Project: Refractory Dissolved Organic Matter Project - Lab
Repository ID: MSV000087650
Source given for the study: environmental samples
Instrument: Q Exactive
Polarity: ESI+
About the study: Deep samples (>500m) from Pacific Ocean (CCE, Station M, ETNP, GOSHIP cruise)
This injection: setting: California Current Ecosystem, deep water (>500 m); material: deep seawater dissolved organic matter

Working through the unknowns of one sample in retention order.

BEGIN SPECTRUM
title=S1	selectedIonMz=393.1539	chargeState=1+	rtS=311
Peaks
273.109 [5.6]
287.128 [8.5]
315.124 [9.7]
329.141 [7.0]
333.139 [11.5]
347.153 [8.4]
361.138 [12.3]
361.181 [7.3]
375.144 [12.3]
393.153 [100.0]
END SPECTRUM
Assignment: Best ion formula, uncertain: C20H25O8+. This scan alone may not settle the call.

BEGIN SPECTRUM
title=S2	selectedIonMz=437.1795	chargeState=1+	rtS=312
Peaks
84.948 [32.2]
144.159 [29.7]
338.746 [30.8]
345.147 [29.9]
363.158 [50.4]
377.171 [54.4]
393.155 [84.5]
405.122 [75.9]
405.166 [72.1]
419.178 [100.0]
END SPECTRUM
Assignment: Best ion formula, uncertain: C22H29O9+. This scan alone may not settle the call.

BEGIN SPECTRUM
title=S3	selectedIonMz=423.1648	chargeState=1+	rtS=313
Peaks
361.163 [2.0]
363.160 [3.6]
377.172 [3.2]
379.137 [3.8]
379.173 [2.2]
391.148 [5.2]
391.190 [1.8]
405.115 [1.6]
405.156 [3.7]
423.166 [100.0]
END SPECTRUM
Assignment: The ion is C21H27O9+. This scan alone may not settle the call.

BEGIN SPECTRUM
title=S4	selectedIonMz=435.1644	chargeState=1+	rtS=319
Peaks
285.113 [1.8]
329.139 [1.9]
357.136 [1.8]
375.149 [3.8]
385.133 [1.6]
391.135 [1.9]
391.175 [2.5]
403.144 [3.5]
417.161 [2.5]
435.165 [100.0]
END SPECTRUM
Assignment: Best ion formula, uncertain: C22H27O9+.

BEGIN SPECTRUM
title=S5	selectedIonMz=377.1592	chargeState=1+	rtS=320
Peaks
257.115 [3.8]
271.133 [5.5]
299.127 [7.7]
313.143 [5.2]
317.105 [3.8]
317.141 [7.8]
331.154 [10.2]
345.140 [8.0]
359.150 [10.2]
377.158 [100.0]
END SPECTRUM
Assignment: C20H25O7+; most likely C20H24O7 as [M+H]+. No structure assigned.

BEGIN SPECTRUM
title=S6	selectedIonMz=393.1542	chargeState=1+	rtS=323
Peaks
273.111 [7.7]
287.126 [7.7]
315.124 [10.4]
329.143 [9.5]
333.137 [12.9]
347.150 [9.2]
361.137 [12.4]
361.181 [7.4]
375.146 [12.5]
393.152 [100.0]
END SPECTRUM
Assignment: The ion is C20H25O8+. This scan alone may not settle the call.

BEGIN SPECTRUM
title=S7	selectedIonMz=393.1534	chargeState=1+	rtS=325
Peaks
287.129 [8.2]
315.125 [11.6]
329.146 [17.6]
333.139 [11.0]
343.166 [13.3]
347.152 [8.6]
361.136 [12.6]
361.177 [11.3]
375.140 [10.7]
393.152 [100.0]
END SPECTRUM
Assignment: The ion is C20H25O8+. This scan alone may not settle the call.

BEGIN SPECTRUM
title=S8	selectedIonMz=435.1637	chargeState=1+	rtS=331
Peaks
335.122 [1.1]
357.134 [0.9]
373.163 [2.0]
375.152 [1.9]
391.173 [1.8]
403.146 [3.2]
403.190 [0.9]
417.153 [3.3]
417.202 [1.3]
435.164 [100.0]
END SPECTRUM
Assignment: The ion is C22H27O9+. This scan alone may not settle the call.

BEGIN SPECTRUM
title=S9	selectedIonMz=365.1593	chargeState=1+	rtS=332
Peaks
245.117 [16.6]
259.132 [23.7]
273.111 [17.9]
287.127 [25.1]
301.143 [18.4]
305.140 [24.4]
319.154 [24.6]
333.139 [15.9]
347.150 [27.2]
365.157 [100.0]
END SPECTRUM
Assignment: C19H25O7+; most likely C19H24O7 as [M+H]+. No structure assigned.
Fragment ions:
  245.117 C15H17O3+
  259.132 C16H19O3+
  273.111 C16H17O4+ loss of C3H8O3
  287.127 C17H19O4+ loss of C2H6O3
  301.143 C18H21O4+ loss of CH2O2 + H2O
  365.157 precursor

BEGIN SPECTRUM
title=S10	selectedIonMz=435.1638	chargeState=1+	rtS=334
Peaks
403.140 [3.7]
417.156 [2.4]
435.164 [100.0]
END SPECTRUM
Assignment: The ion is C22H27O9+. This scan alone may not settle the call.

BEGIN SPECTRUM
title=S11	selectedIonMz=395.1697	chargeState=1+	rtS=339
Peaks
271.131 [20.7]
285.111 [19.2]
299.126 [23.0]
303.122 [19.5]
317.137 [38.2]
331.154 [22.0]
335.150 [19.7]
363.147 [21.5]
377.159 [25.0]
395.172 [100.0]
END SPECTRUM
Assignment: Neutral losses: H2O to 377.159, CH2O2 + H2O to 331.154.

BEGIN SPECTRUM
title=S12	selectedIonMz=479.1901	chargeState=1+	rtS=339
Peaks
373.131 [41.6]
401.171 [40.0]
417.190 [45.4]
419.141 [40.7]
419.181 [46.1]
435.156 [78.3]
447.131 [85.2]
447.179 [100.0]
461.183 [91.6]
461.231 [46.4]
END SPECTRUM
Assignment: Best ion formula, uncertain: C24H31O10+. This scan alone may not settle the call.

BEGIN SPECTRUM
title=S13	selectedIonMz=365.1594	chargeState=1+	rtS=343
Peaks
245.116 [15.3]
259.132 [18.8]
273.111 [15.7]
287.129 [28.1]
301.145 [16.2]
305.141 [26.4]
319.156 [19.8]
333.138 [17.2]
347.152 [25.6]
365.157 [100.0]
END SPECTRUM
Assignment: C19H25O7+; most likely C19H24O7 as [M+H]+. No structure assigned.

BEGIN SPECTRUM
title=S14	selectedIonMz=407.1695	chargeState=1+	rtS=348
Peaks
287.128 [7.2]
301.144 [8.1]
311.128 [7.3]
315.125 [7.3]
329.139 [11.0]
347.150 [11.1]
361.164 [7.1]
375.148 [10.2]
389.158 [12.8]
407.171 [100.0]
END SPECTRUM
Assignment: Neutral losses: H2O to 389.158, CH2O2 to 361.164. Tentative formulas, best first: C22H23N4O4+, score 0.12.

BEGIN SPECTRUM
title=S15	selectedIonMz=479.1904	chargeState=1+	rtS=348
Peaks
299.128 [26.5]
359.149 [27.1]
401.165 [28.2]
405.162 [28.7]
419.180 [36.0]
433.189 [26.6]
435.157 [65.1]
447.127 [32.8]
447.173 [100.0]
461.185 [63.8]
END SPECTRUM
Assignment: Best ion formula, uncertain: C24H31O10+. This scan alone may not settle the call.

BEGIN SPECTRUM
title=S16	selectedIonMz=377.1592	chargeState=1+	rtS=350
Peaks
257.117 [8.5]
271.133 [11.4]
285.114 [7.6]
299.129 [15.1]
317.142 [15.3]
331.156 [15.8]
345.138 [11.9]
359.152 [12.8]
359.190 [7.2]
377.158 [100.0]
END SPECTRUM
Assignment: The ion is C20H25O7+. This scan alone may not settle the call.

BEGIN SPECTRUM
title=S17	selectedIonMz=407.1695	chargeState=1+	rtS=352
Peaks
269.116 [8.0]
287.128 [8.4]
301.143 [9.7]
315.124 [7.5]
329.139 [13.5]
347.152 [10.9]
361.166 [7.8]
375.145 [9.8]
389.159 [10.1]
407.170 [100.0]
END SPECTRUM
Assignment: C21H27O8+; most likely C21H26O8 as [M+H]+. No structure assigned.

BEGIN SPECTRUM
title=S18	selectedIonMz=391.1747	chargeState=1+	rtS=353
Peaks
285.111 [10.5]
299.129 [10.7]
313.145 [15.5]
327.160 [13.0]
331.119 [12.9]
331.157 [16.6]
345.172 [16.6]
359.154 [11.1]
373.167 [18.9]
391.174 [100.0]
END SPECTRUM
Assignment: The ion is C21H27O7+. This scan alone may not settle the call.

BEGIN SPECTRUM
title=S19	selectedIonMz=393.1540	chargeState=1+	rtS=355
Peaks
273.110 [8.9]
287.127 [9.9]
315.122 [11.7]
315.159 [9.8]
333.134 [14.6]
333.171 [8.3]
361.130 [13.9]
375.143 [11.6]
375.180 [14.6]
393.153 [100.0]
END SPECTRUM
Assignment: C20H25O8+; most likely C20H24O8 as [M+H]+. No structure assigned.
Fragment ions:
  287.127 C17H19O4+
  315.122 C18H19O5+ loss of C2H6O3
  315.159 C19H23O4+ loss of CH2O4
  375.143 C20H23O7+ loss of H2O
  393.153 precursor

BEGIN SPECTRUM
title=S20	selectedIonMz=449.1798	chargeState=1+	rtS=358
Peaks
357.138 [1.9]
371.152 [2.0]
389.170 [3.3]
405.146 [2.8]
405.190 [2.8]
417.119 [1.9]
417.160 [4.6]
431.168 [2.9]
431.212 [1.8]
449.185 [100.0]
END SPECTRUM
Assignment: Neutral losses: H2O to 431.168, CO2 to 405.190.

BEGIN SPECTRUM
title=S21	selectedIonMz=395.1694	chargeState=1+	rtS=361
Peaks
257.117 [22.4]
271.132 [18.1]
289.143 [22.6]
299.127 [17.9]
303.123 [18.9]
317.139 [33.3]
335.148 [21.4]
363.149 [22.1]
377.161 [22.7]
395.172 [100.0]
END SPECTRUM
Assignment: Neutral losses: C2H4O2 to 335.148.

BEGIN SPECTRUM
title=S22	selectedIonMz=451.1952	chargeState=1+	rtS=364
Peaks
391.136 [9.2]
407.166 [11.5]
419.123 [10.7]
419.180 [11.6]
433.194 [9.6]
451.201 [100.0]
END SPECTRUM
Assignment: Best ion formula, uncertain: C23H31O9+. This scan alone may not settle the call.

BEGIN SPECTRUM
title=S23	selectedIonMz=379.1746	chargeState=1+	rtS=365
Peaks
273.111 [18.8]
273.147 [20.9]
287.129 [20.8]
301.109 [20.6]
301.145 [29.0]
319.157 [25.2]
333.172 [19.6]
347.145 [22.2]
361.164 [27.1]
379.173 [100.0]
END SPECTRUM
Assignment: The ion is C20H27O7+. This scan alone may not settle the call.

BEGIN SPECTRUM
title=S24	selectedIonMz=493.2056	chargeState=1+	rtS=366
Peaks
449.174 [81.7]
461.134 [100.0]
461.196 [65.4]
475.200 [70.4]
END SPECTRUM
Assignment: Best ion formula, uncertain: C25H33O10+. This scan alone may not settle the call.

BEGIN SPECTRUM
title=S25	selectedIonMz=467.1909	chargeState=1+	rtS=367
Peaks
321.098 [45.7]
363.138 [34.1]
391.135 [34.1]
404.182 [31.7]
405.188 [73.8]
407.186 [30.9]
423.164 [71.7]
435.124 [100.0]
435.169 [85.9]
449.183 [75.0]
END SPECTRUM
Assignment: Best ion formula, uncertain: C23H31O10+. This scan alone may not settle the call.

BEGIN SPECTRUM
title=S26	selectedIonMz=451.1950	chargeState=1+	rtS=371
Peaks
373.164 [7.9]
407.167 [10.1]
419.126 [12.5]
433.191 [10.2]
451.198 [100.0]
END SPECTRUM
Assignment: The ion is C23H31O9+. This scan alone may not settle the call.

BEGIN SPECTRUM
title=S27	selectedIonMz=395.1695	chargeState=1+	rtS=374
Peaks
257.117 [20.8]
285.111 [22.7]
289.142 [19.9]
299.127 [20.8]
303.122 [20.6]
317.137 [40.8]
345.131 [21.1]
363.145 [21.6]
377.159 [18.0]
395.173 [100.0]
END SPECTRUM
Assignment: Neutral losses: H2O to 377.159.

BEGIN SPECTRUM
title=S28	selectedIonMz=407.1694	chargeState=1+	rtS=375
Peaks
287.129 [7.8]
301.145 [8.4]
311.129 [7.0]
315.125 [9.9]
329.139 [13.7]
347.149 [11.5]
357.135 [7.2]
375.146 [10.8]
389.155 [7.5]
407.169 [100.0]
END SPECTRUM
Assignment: Best ion formula, uncertain: C21H27O8+. This scan alone may not settle the call.

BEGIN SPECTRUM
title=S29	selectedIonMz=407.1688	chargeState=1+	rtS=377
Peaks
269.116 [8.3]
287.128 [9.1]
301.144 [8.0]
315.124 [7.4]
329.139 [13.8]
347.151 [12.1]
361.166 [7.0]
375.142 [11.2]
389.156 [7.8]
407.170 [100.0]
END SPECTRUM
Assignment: C21H27O8+; most likely C21H26O8 as [M+H]+. No structure assigned.

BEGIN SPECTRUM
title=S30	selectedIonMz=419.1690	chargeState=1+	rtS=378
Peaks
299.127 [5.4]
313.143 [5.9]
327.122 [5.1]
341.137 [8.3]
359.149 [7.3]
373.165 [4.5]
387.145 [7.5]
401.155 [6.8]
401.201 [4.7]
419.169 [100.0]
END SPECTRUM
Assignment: Best ion formula, uncertain: C22H27O8+.

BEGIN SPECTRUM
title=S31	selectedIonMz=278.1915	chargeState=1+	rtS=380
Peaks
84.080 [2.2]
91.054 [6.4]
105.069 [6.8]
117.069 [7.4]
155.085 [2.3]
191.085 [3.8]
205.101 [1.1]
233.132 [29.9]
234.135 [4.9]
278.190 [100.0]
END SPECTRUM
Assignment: By mass alone: 155.085 C12H11+, 117.069 C9H9+, 105.069 C8H9+, 91.054 C7H7+, 84.080 C5H10N+.

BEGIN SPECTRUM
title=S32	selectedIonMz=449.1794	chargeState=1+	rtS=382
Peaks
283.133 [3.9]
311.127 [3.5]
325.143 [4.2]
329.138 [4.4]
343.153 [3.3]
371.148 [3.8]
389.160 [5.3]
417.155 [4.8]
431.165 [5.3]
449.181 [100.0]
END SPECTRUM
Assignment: The ion is C23H29O9+.

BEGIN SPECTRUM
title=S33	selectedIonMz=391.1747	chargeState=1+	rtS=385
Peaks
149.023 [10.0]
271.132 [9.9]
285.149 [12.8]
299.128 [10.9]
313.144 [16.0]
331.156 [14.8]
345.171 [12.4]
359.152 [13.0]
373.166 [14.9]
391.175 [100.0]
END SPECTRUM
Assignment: The ion is C21H27O7+. This scan alone may not settle the call.

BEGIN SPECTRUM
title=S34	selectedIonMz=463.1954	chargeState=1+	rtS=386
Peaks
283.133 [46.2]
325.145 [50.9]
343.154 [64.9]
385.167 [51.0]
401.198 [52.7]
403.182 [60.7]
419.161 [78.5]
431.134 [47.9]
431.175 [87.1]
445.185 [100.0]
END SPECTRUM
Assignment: The ion is C24H31O9+. This scan alone may not settle the call.
